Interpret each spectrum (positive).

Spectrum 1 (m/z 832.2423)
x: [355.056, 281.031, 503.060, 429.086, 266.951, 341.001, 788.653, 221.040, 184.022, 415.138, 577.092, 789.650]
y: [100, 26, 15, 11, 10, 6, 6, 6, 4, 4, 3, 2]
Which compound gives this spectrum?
Likely siloxane background ion. A better scan would help confirm this. Estimated probability 0.93. Elutes at 1427 s.

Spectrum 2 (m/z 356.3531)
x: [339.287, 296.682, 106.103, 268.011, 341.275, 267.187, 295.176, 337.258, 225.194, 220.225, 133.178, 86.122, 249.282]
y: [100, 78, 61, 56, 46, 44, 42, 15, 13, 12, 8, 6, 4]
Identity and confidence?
Ion formula probably C22H46NO2+. Much of the strong signal is not assigned to this ion. Elutes at 1429 s.

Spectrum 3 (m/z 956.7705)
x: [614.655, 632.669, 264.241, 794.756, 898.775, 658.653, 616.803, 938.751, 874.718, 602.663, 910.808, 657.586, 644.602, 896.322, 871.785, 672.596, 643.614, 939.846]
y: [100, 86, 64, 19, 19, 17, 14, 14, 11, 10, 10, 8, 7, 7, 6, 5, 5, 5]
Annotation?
Ion formula probably C62H102NO6+. A better scan would help confirm this. Elutes at 1433 s.

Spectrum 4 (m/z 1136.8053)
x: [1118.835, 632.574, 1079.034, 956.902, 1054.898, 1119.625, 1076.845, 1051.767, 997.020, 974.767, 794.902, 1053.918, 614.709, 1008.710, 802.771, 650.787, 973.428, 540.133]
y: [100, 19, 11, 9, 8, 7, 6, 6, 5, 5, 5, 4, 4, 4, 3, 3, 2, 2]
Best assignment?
Ion formula probably C60H114NO18+. A better scan would help confirm this. Much of the strong signal is not assigned to this ion. Elutes at 1434 s.

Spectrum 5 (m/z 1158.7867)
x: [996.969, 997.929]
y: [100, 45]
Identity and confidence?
Ion formula probably C60H113NNaO18+. This ion alone may not settle the call. Elutes at 1434 s.

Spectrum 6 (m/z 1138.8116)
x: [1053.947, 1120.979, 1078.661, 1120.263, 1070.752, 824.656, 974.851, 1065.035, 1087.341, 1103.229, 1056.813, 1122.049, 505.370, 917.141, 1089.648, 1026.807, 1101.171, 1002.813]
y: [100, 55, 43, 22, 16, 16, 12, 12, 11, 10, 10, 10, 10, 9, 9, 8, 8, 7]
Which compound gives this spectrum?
Ion formula probably C60H114NO18+. The selected precursor is its M+2 isotope peak. Elutes at 1436 s.

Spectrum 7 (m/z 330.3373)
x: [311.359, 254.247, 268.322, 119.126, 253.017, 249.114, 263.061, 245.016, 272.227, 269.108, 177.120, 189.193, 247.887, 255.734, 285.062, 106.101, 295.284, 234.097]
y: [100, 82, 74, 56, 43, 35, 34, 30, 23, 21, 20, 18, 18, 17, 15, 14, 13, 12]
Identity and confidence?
Ion formula probably C20H44NO2+. Much of the strong signal is not assigned to this ion. Elutes at 1439 s.

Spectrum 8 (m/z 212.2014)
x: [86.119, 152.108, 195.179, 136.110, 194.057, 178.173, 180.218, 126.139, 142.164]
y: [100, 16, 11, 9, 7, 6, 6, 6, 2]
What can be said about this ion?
Ion formula probably C13H26NO+. Much of the strong signal is not assigned to this ion. Elutes at 1442 s.

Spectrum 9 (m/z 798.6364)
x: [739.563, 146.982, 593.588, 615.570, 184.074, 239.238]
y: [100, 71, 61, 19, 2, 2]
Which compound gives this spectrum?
Likely the lipid PC O-36:0 (C44H90NO7P, [M+Na]+). Estimated probability 0.76. Elutes at 1444 s.
Peaks: 146.982 C2H5NaO4P+; 593.588 C39H77O3+; 615.570 C39H76NaO3+ (loss of C5H14NO4P); 739.563 C41H81NaO7P+ (loss of C3H9N)

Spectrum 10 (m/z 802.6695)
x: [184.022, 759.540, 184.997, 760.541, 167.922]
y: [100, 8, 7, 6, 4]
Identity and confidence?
Ion formula probably C46H93NO7P+. A better scan would help confirm this. Elutes at 1448 s.

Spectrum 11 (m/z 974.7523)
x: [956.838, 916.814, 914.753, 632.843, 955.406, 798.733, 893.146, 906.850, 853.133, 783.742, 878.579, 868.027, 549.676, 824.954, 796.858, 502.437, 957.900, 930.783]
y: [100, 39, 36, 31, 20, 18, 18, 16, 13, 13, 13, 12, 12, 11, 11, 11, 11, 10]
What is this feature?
Ion formula probably C54H104NO13+. A better scan would help confirm this. Elutes at 1450 s.

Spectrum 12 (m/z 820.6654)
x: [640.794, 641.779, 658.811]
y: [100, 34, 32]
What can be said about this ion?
Ion formula probably C47H91NNaO8+. This ion alone may not settle the call. Elutes at 1451 s.

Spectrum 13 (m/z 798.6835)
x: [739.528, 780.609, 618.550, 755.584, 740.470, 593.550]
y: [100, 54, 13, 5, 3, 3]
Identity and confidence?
Ion formula probably C47H92NO8+. A better scan would help confirm this. Much of the strong signal is not assigned to this ion. Elutes at 1453 s.

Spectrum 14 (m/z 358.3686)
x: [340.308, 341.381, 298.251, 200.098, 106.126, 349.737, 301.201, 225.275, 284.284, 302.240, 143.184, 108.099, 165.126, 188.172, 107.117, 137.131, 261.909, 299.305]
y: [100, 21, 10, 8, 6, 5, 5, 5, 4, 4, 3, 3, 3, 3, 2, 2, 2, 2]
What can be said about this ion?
Ion formula probably C22H48NO2+. A better scan would help confirm this. Much of the strong signal is not assigned to this ion. Elutes at 1459 s.

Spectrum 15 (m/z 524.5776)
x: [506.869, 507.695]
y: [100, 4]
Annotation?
Ion formula probably C35H74NO+. A better scan would help confirm this. Much of the strong signal is not assigned to this ion. Elutes at 1460 s.

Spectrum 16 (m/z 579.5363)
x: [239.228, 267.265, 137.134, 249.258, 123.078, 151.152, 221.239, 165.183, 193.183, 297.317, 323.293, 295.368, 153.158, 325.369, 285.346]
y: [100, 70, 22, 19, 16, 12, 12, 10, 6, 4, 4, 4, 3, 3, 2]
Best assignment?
Ion formula C37H71O4+; adduct and structure open. A better scan would help confirm this. Much of the strong signal is not assigned to this ion. Elutes at 1461 s.

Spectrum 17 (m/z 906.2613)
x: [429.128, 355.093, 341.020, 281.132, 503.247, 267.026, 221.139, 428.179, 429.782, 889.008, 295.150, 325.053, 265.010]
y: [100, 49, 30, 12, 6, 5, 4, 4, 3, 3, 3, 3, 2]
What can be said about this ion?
Likely siloxane background ion. A better scan would help confirm this. Estimated probability 0.93. Elutes at 1462 s.

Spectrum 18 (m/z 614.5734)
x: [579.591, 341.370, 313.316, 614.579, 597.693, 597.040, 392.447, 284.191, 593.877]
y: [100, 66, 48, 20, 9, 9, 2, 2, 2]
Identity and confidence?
Ion formula probably C37H76NO5+. A better scan would help confirm this. Much of the strong signal is not assigned to this ion. Elutes at 1464 s.

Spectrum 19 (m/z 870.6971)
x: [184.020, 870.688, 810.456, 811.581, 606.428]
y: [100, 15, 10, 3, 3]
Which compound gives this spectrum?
Ion formula C50H97NO8P+; adduct and structure open. A better scan would help confirm this. Elutes at 1466 s.

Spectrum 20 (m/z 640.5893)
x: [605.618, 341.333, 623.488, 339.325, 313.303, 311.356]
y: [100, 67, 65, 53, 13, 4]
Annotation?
Ion formula probably C39H78NO5+. A better scan would help confirm this. Much of the strong signal is not assigned to this ion. Elutes at 1467 s.

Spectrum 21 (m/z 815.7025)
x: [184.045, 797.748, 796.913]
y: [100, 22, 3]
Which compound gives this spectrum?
Ion formula probably C47H96N2O6P+. Elutes at 1476 s.

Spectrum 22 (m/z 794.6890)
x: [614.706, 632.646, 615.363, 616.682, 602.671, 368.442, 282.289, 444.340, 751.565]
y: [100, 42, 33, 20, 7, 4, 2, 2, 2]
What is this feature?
Ion formula C48H92NO7+; adduct and structure open. A better scan would help confirm this. Much of the strong signal is not assigned to this ion. Elutes at 1476 s.

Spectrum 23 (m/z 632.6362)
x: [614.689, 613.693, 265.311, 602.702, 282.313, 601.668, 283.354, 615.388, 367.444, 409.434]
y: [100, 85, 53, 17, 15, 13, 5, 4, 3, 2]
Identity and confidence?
Likely inorganic or metal-containing ion. Estimated probability 0.80. Elutes at 1479 s.

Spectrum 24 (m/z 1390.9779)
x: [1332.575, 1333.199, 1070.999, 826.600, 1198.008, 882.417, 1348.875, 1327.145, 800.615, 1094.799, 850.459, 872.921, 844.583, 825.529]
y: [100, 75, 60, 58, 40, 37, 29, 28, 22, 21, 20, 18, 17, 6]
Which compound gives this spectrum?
Ion formula probably C75H142NO17P2+. A better scan would help confirm this. Elutes at 1480 s.

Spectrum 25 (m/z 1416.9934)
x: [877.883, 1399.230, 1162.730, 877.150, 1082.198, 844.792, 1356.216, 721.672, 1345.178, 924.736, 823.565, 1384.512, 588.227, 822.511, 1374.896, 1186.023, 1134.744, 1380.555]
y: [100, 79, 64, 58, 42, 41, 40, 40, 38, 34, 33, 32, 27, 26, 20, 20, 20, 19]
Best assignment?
Ion formula probably C77H144NO17P2+. A better scan would help confirm this. Elutes at 1483 s.

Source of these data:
Organism or sample type: Homo sapiens
Instrument: LTQ Orbitrap Velos
Run details: time: 48 h; strain: HEK293T; treatment: viral protein NSP2 plasmid; material: cells
Data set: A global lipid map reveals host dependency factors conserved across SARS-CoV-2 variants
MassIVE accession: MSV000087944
